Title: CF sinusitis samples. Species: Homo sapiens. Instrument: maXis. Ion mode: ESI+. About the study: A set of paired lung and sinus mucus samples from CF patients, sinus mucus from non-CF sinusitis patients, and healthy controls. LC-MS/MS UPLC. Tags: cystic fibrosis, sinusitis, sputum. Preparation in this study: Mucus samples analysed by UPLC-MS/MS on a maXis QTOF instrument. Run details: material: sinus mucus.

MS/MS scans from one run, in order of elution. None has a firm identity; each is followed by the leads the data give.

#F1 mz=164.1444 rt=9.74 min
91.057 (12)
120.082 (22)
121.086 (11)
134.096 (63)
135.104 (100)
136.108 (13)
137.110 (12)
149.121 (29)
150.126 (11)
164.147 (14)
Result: The ion is C11H18N+. A better scan would help confirm this.

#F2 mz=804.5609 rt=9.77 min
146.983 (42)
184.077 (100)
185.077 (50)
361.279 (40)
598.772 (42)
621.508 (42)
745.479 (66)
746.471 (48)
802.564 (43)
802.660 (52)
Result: Likely formula C46H78NO8P ([M+H]+, ion C46H79NO8P+).

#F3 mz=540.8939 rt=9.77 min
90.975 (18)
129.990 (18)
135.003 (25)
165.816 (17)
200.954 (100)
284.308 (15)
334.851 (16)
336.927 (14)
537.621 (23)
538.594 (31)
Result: Reads as inorganic or metal-containing ion.

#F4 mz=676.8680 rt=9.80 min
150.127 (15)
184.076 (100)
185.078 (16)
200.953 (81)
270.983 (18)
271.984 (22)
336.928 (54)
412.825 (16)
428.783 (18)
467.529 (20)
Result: Reads as inorganic or metal-containing ion.

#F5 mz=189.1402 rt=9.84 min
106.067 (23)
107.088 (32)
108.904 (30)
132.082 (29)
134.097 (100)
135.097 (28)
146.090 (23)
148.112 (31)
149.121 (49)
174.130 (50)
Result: Ion formula probably C12H17N2+.
Peaks:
  106.067 C7H8N+ loss of C5H9N
  132.082 C9H10N+ loss of C3H7N
  134.097 C9H12N+ loss of C3H5N
  148.112 C10H14N+ loss of C2H3N
  149.121 C10H15N+•

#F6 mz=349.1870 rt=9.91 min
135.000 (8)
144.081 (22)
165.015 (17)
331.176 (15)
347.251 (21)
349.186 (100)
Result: [M+H]+ of C18H22F2N4O, probably OC(CCCN1CCN(c2ncc(F)cn2)CC1)c1ccc(F)cc1.
Ranked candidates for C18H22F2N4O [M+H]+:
  OC(CCCN1CCN(c2ncc(F)cn2)CC1)c1ccc(F)cc1, p=0.76
  other, p=0.24
Peaks:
  144.081 C10H10N+
  331.176 C18H21F2N4+ loss of H2O
  349.186 C18H23F2N4O+ precursor

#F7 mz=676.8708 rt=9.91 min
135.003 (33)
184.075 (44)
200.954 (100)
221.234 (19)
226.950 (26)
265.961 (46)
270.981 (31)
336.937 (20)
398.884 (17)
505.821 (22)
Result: Reads as inorganic or metal-containing ion.

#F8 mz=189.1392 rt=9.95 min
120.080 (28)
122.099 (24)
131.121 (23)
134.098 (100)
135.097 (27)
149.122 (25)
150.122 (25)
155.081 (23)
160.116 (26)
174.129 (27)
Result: Ion formula probably C12H17N2+. A better scan would help confirm this. Much of the strong signal is not assigned to this ion.

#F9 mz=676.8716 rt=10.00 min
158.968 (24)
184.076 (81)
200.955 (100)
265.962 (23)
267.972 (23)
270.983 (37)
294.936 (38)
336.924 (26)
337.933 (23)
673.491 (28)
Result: Reads as inorganic or metal-containing ion.

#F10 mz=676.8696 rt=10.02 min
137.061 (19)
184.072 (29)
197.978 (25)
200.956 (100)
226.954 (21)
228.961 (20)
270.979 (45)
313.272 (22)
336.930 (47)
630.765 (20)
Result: Reads as inorganic or metal-containing ion.

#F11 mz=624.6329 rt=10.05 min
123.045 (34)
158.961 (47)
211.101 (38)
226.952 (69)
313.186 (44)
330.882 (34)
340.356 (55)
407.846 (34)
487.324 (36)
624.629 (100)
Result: Ion formula probably C40H82NO3+. A better scan would help confirm this. Much of the strong signal is not assigned to this ion.

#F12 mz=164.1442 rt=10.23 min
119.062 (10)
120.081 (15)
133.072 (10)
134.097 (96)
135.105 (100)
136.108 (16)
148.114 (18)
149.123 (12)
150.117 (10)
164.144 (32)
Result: Likely formula C11H17N ([M+H]+, ion C11H18N+). A better scan would help confirm this.
Peaks:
  120.081 C8H10N+ loss of C3H8
  134.097 C9H12N+ loss of C2H6
  135.105 C9H13N+•
  148.114 C10H14N+ loss of CH4
  164.144 C11H18N+ precursor

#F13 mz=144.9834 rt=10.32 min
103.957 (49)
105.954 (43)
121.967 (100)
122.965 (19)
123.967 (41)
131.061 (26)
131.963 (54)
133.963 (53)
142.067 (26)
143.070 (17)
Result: Reads as inorganic or metal-containing ion.

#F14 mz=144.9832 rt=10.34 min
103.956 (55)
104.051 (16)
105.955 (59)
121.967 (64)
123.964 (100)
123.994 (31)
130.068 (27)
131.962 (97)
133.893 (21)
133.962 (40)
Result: Reads as inorganic or metal-containing ion.

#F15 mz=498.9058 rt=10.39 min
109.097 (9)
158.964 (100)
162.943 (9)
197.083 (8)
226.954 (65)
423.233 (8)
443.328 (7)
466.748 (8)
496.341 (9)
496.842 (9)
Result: Reads as inorganic or metal-containing ion.

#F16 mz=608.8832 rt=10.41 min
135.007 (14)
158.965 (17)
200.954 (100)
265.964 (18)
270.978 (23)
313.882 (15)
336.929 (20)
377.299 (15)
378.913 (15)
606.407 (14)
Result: Reads as inorganic or metal-containing ion.

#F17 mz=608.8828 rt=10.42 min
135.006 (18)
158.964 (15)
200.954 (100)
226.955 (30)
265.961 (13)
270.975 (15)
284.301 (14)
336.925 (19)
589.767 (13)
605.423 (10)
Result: Reads as inorganic or metal-containing ion.

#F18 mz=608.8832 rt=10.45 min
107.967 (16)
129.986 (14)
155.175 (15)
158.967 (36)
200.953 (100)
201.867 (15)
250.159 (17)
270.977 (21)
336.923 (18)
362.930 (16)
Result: Reads as inorganic or metal-containing ion.

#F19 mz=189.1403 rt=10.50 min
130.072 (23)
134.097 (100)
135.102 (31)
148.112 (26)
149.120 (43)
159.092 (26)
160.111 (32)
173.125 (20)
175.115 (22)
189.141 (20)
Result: Likely formula C12H16N2 ([M+H]+, ion C12H17N2+).

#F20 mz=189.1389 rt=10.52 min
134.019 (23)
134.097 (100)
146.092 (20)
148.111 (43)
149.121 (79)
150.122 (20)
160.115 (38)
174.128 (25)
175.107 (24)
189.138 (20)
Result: The ion is C12H17N2+. A better scan would help confirm this.

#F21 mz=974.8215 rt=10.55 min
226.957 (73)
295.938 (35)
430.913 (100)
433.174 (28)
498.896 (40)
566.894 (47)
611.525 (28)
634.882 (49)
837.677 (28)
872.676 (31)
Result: Ion formula probably C63H108NO6+. Much of the strong signal is not assigned to this ion.

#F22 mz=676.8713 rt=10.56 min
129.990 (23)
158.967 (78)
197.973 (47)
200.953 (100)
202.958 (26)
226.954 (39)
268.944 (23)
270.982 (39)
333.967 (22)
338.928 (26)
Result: Reads as inorganic or metal-containing ion.

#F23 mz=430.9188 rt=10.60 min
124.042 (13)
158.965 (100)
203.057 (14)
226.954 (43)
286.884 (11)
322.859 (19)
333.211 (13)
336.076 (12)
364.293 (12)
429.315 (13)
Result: Reads as inorganic or metal-containing ion. A better scan would help confirm this.

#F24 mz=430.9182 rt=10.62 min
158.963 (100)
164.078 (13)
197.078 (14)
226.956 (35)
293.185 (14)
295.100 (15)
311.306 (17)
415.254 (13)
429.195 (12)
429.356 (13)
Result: Reads as inorganic or metal-containing ion. A better scan would help confirm this.

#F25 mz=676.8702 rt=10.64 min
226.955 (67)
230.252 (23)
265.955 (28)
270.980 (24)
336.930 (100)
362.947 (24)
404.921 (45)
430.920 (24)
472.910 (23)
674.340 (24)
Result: Reads as inorganic or metal-containing ion.

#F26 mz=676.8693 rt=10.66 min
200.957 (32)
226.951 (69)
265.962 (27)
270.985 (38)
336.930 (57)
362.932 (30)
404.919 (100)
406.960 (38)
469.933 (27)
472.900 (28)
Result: Reads as inorganic or metal-containing ion.

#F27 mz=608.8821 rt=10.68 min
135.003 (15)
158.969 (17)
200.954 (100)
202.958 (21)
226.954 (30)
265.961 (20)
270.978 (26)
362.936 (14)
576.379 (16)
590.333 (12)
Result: Reads as inorganic or metal-containing ion.

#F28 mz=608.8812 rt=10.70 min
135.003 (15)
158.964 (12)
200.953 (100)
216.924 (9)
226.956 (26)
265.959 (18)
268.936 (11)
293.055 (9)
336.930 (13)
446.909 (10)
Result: Reads as inorganic or metal-containing ion.

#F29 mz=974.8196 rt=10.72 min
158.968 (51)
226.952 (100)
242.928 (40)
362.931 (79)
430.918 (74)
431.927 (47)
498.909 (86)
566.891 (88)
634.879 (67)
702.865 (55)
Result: Ion formula probably C63H108NO6+. A better scan would help confirm this. Much of the strong signal is not assigned to this ion.

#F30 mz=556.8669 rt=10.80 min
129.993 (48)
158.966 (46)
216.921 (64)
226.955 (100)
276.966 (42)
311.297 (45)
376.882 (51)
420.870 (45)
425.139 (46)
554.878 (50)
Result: Reads as inorganic or metal-containing ion.
